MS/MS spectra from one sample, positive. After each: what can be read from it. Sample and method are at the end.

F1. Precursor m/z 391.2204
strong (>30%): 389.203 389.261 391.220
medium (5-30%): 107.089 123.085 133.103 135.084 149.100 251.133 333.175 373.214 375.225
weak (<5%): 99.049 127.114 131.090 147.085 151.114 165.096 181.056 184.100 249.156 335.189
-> Neutral losses: H2O to 373.214. Eluted at 260 s.

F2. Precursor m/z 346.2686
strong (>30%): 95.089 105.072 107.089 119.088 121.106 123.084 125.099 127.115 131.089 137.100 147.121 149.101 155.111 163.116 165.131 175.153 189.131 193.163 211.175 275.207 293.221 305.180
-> Unknown. Eluted at 261 s.

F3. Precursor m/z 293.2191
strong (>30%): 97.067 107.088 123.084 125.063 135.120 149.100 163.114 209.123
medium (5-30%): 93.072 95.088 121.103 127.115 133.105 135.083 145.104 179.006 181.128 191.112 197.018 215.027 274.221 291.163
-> Fragments with one fitting formula: 93.072 C7H9+. Eluted at 263 s.

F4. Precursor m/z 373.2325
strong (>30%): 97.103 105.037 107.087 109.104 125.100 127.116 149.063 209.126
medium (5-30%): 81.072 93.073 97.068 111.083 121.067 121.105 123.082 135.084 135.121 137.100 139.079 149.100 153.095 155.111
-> Fragments with one fitting formula: 107.087 C8H11+, 97.103 C7H13+, 81.072 C6H9+. Eluted at 266 s.

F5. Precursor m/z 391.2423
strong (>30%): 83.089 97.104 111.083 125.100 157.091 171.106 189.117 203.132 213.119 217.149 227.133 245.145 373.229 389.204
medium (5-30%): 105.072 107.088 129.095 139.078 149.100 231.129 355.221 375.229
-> Neutral losses: 2 H2O to 355.221. Fragments with one fitting formula: 111.083 C7H11O+. Eluted at 270 s.

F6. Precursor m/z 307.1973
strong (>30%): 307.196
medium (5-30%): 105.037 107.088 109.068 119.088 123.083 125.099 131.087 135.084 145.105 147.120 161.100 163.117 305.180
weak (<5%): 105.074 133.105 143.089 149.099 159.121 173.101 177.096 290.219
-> Not annotated. Eluted at 272 s.

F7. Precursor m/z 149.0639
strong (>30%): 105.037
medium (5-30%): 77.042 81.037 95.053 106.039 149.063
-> Tentative formulas, best first: C6H13O2S+, score 0.40. Eluted at 273 s.

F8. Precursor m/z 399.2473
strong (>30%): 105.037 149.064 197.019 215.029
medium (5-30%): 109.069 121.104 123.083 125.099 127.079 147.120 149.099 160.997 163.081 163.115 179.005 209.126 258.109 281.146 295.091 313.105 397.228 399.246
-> Fragments with one fitting formula: 123.083 C8H11O+. Eluted at 274 s.

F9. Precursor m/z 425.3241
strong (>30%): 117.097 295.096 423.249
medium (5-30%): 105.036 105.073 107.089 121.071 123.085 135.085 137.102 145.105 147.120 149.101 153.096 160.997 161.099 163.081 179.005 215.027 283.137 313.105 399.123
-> Unassigned. Eluted at 278 s.

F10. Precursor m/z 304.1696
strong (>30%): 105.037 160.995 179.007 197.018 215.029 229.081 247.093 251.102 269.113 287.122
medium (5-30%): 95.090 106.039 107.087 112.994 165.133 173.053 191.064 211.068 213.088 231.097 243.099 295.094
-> Fragments with one fitting formula: 107.087 C8H11+. Eluted at 282 s.

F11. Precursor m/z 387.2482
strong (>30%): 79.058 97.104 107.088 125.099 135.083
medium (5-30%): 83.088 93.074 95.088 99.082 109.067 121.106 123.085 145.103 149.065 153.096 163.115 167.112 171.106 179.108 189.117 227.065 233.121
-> Fragments with one fitting formula: 109.067 C7H9O+, 95.088 C7H11+. Eluted at 286 s.

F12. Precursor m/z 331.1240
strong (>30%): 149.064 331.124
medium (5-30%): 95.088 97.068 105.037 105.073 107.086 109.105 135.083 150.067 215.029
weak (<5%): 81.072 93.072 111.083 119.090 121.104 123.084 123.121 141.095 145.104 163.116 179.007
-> Fragments with one fitting formula: 107.086 C8H11+, 95.088 C7H11+, 93.072 C7H9+, 81.072 C6H9+. Eluted at 289 s.

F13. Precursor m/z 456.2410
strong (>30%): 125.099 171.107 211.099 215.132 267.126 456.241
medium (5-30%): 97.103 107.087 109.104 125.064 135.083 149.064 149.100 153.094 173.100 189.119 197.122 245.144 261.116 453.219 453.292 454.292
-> Fragments with one fitting formula: 107.087 C8H11+, 97.103 C7H13+. Eluted at 293 s.

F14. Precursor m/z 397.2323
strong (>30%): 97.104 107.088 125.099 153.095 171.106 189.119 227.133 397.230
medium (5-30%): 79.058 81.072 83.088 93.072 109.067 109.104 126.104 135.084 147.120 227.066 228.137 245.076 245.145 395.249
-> Fragments with one fitting formula: 93.072 C7H9+, 81.072 C6H9+. Eluted at 295 s.

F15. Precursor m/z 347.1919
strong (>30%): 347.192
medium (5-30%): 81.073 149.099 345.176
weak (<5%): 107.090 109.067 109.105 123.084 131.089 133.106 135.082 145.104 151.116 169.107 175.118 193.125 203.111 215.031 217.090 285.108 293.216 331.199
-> Unassigned. Eluted at 298 s.

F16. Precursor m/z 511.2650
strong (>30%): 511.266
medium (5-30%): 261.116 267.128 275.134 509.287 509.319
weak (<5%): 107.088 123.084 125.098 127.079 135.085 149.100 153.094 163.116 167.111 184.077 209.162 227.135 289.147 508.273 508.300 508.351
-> Fragments with one fitting formula: 125.098 C8H13O+, 107.088 C8H11+. Eluted at 301 s.

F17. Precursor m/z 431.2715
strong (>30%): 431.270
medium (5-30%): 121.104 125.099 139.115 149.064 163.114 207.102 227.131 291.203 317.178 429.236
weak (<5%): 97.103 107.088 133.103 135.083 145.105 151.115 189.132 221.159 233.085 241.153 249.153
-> Fragments with one fitting formula: 107.088 C8H11+, 97.103 C7H13+. Eluted at 304 s.

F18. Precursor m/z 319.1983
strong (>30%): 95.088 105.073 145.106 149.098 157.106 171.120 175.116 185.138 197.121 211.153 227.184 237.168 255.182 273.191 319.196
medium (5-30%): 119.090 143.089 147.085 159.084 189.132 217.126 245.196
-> Neutral losses: CH2O2 to 273.191, CH2O2 + H2O to 255.182, C2H2O3 to 245.196. Eluted at 306 s.

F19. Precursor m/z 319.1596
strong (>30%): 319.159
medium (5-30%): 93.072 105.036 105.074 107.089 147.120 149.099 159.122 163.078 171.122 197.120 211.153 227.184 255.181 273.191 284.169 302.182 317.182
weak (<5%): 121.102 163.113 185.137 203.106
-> Fragments with one fitting formula: 121.102 C9H13+, 93.072 C7H9+. Eluted at 307 s.

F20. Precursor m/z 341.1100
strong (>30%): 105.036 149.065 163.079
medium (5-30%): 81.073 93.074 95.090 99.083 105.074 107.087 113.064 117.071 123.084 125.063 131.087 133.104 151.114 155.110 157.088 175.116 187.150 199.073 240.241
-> Fragments with one fitting formula: 151.114 C10H15O+, 107.087 C8H11+, 99.083 C6H11O+. Eluted at 310 s.

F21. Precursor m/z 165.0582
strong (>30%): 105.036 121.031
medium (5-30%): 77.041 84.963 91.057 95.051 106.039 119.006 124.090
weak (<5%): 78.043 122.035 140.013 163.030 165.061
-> Neutral losses: C2H4O2 to 105.036. Tentative formulas, best first: C6H13O3S+, score 0.58. If right, neutral C6H12O3S, [M+H]+. Assuming C6H13O3S+: main product ions: 121.031 C4H9O2S+, 105.036 C4H9OS+, 95.051 C6H7O+, 91.057 C4H11S+, 77.041 C3H9S+. Eluted at 311 s.

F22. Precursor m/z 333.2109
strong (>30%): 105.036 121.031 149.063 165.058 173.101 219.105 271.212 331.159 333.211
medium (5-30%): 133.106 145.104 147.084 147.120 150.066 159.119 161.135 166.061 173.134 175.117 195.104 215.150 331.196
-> Unassigned. Eluted at 314 s.

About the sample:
Acquired on: maXis
Dose: low
Material: swab
Study: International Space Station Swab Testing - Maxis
